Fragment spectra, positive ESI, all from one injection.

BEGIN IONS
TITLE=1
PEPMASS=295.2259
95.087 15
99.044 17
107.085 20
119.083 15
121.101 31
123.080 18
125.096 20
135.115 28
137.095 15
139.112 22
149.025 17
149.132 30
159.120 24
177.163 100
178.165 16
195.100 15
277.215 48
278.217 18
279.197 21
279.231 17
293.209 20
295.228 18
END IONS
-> Neutral losses: H2O to 277.215. C18H31O3+; most likely C18H30O3 as [M+H]+. No structure assigned. RT = 307 s

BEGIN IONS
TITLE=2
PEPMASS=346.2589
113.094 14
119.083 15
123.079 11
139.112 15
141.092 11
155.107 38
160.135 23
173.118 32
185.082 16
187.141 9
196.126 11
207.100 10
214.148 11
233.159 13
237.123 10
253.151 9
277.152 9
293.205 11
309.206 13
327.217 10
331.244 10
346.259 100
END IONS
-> Ion formula probably C18H36NO5+. This spectrum alone may not be enough to confirm it. RT = 228 s

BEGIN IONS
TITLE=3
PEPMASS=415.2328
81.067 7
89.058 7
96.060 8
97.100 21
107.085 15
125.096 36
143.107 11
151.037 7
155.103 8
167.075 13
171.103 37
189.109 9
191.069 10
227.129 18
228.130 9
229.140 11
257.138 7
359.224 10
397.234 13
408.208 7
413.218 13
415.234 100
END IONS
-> Ion formula probably C21H35O8+. Possibly formed in the source. RT = 276 s

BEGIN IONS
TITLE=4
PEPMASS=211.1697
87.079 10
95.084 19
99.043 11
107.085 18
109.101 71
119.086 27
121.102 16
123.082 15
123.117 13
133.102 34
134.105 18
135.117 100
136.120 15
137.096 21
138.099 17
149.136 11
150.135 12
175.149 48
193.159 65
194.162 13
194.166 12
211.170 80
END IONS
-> Neutral losses: H2O to 193.159, 2 H2O to 175.149. C13H23O2+; most likely C13H22O2 as [M+H]+. No structure assigned. RT = 236 s

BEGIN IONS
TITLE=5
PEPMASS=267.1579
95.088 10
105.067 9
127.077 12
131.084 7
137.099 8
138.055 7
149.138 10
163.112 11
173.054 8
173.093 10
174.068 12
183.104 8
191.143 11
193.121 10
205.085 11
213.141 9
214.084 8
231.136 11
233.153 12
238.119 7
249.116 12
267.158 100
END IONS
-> Neutral losses: 2 H2O to 231.136. Ion formula probably C15H23O4+. This scan alone may not settle the call. RT = 235 s

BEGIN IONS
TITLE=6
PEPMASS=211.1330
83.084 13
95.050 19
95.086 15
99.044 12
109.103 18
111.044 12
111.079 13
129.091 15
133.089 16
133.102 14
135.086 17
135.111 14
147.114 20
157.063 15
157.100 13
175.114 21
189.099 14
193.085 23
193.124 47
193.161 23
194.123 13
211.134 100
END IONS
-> Neutral losses: 3 H2O to 157.100. Ion formula probably C12H19O3+. RT = 285 s

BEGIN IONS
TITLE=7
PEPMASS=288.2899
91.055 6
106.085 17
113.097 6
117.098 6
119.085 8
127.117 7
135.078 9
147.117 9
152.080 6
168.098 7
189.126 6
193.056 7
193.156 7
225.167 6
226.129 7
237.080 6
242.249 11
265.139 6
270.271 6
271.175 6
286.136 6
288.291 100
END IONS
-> Ion formula probably C17H38NO2+. RT = 302 s

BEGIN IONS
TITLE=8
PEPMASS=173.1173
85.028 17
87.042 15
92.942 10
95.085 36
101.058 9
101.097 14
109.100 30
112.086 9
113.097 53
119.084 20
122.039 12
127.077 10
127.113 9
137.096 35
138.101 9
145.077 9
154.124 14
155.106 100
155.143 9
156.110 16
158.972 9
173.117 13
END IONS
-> Neutral losses: H2O to 155.106, 2 H2O to 137.096, C2H4O2 to 113.097, CH2O2 + H2O to 109.100. C9H17O3+; most likely C9H16O3 as [M+H]+. No structure assigned. RT = 228 s

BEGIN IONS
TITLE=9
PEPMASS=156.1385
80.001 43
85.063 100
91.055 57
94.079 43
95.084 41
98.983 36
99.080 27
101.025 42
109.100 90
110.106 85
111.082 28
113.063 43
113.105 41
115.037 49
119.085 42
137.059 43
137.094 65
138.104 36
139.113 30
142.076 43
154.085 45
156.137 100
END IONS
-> Neutral losses: NH3 to 139.113. Ion formula probably C9H18NO+. Much of the strong signal is not assigned to this ion. RT = 218 s

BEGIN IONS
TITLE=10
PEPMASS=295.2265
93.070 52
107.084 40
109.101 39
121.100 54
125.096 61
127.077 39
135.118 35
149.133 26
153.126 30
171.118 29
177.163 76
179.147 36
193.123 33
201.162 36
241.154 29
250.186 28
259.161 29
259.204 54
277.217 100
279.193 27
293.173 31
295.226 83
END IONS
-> Neutral losses: H2O to 277.217, 2 H2O to 259.204. Ion formula C18H31O3+; adduct and structure open. RT = 302 s

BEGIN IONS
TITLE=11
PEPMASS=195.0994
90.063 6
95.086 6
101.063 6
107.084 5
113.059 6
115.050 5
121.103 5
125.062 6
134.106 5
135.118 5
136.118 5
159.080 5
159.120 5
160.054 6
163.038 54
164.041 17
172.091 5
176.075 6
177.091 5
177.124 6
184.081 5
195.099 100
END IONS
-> Ion formula probably C9H16NaO3+. Another ion of the same compound would help confirm this. RT = 240 s

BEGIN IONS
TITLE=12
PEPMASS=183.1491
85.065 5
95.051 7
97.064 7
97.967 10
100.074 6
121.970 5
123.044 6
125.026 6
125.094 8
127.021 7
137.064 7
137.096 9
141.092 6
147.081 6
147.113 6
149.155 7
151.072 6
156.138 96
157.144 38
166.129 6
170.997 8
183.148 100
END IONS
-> Neutral losses: HCN to 156.138. Ion formula probably C10H19N2O+. This scan alone may not settle the call. RT = 251 s

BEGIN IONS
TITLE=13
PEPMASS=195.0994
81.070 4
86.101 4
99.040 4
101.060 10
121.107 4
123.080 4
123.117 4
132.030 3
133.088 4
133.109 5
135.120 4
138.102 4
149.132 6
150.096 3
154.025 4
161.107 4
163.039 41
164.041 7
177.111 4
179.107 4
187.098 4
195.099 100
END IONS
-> Ion formula probably C9H16NaO3+. Another ion of the same compound would help confirm this. RT = 239 s

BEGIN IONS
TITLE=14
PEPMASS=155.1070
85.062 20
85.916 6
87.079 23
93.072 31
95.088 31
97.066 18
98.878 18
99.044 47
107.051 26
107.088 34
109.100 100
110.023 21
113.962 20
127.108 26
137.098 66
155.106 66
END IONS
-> Neutral losses: C4H8 to 99.044. C9H15O2+; most likely C9H14O2 as [M+H]+. No structure assigned. RT = 287 s

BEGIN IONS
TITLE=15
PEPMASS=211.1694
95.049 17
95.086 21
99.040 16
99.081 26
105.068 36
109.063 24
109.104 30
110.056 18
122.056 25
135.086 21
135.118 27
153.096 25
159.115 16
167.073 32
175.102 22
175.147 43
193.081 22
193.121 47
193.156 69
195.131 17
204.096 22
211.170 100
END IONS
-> Neutral losses: 2 H2O to 175.147. Ion formula probably C13H23O2+. Much of the strong signal is not assigned to this ion. RT = 222 s

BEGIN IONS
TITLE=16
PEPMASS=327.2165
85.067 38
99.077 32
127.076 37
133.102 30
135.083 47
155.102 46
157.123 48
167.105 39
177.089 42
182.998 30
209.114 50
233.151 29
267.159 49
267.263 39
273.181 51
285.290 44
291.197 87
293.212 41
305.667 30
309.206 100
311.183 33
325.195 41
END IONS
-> Neutral losses: H2O to 309.206. Ion formula probably C18H31O5+. Much of the strong signal is not assigned to this ion. RT = 263 s

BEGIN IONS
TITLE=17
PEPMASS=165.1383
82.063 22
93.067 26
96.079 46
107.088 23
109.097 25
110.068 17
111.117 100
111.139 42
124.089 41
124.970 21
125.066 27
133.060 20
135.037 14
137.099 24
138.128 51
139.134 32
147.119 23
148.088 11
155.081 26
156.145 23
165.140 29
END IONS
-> Neutral losses: HCN to 138.128. Ion formula probably C10H17N2+. This scan alone may not settle the call. Much of the strong signal is not assigned to this ion. RT = 277 s

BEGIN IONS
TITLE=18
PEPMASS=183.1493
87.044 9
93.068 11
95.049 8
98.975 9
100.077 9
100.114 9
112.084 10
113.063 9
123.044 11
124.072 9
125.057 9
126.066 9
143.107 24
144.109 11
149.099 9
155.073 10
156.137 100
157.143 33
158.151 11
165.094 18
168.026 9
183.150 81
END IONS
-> Neutral losses: HCN to 156.137. Ion formula probably C10H19N2O+. This scan alone may not settle the call. RT = 285 s

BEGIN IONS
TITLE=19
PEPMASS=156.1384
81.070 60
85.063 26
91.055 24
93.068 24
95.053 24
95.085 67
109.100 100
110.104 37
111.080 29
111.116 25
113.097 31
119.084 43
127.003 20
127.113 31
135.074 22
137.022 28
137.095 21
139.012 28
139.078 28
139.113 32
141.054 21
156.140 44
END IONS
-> Neutral losses: CH3NO to 111.116, C2H7N to 111.080. Ion formula probably C9H18NO+. RT = 217 s

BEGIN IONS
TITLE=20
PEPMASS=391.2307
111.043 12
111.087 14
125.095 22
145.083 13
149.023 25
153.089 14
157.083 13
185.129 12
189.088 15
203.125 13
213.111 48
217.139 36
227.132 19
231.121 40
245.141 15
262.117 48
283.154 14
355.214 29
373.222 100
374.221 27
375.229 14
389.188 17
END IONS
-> Ion formula probably C19H35O8+. This scan alone may not settle the call. RT = 253 s

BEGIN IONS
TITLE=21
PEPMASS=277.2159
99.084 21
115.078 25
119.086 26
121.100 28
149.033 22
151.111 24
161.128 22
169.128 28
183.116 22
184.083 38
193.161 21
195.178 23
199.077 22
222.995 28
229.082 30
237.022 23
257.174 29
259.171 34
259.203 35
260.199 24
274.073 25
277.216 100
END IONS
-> Neutral losses: H2O to 259.203. Ion formula probably C18H29O2+. Much of the strong signal is not assigned to this ion. RT = 267 s

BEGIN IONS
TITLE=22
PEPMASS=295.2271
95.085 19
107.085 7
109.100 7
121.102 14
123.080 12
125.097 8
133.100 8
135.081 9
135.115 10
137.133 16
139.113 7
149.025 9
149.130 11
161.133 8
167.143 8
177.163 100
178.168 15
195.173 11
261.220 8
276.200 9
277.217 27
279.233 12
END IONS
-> Neutral losses: H2O to 277.217. C18H31O3+; most likely C18H30O3 as [M+H]+. No structure assigned. RT = 309 s

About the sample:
Source given for the study: environmental samples
Instrument: maXis
Material: house surface swab
Setting: houses along an urbanization gradient, Amazon
Title: Amazon urbanization - housing analysis
MassIVE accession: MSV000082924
